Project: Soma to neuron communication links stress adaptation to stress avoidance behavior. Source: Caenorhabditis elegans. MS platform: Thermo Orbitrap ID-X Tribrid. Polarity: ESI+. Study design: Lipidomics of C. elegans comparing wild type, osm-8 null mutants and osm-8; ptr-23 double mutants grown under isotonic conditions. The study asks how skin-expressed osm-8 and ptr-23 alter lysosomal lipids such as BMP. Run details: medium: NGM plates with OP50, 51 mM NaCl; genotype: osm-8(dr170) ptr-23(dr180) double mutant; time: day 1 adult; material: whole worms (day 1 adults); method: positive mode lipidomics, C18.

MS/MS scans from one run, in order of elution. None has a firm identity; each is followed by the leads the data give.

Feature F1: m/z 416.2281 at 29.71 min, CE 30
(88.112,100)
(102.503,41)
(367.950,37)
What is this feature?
Best ion formula, uncertain: C20H34NO8+. Another ion of the same compound would help confirm this. Confidence 0.58. The spectrum may be mixed.

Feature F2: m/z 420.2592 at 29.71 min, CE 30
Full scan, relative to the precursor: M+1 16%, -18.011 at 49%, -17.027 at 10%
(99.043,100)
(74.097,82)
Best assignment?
Best ion formula, uncertain: C20H38NO8+. A better scan would help confirm this. Confidence 0.78.

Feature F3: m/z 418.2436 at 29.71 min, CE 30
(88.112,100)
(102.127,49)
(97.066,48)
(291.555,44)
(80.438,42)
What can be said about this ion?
Best ion formula, uncertain: C20H36NO8+. A better scan would help confirm this. Confidence 0.83. The spectrum may be mixed.

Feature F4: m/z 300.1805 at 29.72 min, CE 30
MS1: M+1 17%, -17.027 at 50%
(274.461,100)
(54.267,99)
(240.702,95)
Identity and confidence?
Best ion formula, uncertain: C15H26NO5+. A better scan would help confirm this. Much of the strong signal is not assigned to this ion.

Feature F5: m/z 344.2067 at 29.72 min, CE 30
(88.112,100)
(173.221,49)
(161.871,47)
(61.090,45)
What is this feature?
Best ion formula, uncertain: C17H30NO6+. A better scan would help confirm this. Much of the strong signal is not assigned to this ion. The spectrum may be mixed.

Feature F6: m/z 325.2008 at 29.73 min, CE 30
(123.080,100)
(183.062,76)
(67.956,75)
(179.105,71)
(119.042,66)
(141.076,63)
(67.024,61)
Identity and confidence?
Composition C18H29O5+; not identified further. A better scan would help confirm this. Much of the strong signal is not assigned to this ion. The spectrum may be mixed.

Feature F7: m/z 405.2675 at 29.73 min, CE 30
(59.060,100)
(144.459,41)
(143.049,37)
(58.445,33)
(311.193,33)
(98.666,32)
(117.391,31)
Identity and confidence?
Best ion formula, uncertain: C20H38NO7+. What was isolated is the M+1 isotope of that ion. The spectrum may be mixed.

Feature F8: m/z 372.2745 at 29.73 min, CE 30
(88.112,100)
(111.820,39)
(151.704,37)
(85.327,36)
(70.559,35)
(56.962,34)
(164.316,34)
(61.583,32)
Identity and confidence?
Composition C20H38NO5+; not identified further. A better scan would help confirm this. Much of the strong signal is not assigned to this ion. The spectrum may be mixed.

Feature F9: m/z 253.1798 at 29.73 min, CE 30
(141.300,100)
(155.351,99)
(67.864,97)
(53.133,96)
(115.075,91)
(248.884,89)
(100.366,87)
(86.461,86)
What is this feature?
Best ion formula, uncertain: C15H25O3+. A better scan would help confirm this. Much of the strong signal is not assigned to this ion. The spectrum may be mixed.

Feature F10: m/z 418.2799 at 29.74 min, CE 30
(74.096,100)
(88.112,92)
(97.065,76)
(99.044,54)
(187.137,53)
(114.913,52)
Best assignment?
Best ion formula, uncertain: C21H40NO7+. A better scan would help confirm this. Confidence 0.78. The spectrum may be mixed.

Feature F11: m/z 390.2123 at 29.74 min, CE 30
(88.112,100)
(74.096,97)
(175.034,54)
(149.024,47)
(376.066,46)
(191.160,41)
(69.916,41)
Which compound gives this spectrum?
Best ion formula, uncertain: C18H32NO8+. A better scan would help confirm this. Confidence 0.83. The spectrum may be mixed.

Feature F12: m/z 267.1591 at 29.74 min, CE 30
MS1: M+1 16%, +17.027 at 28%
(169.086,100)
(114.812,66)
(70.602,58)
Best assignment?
Composition C15H23O4+; not identified further. A better scan would help confirm this.

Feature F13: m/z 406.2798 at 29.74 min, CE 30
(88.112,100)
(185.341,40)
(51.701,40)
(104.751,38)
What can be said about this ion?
Best ion formula, uncertain: C20H40NO7+. A better scan would help confirm this. Much of the strong signal is not assigned to this ion. The spectrum may be mixed.

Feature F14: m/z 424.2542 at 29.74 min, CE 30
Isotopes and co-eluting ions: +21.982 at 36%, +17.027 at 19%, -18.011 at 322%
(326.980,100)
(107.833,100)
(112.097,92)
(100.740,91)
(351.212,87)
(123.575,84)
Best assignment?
Best ion formula, uncertain: C19H38NO9+. Another ion of the same compound would help confirm this. Much of the strong signal is not assigned to this ion.

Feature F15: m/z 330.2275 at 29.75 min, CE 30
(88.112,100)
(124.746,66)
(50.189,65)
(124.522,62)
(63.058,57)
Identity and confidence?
Composition C17H32NO5+; not identified further. A better scan would help confirm this. Much of the strong signal is not assigned to this ion. The spectrum may be mixed.

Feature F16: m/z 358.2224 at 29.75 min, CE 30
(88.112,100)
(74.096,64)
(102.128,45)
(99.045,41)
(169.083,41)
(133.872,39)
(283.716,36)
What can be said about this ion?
Best ion formula, uncertain: C18H32NO6+. A better scan would help confirm this. Confidence 0.83. The spectrum may be mixed.

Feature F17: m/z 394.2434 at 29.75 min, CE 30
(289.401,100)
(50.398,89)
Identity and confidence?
Best ion formula, uncertain: C18H36NO8+. A better scan would help confirm this. Much of the strong signal is not assigned to this ion. The spectrum may be mixed.

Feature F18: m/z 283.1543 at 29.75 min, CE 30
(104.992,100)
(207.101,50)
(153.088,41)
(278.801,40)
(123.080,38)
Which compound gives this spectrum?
Best ion formula, uncertain: C15H23O5+. Another ion of the same compound would help confirm this. Much of the strong signal is not assigned to this ion. The spectrum may be mixed.

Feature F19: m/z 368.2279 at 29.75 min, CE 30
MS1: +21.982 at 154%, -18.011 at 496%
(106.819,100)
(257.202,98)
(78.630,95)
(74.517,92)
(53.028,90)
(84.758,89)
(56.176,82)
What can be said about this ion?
Composition C16H34NO8+; not identified further. Another ion of the same compound would help confirm this. Much of the strong signal is not assigned to this ion.

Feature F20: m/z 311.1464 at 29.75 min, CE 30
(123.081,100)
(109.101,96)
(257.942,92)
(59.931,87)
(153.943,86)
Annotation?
Best ion formula, uncertain: C14H24NaO6+. Another ion of the same compound would help confirm this. Much of the strong signal is not assigned to this ion. The spectrum may be mixed.

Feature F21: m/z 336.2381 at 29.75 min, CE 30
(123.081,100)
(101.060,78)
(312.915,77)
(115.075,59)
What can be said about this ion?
Best ion formula, uncertain: C16H34NO6+. Confidence 0.61. The spectrum may be mixed.

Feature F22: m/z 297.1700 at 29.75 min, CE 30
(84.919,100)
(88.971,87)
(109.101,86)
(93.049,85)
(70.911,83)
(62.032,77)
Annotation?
Best ion formula, uncertain: C16H25O5+. Another ion of the same compound would help confirm this. Much of the strong signal is not assigned to this ion. The spectrum may be mixed.
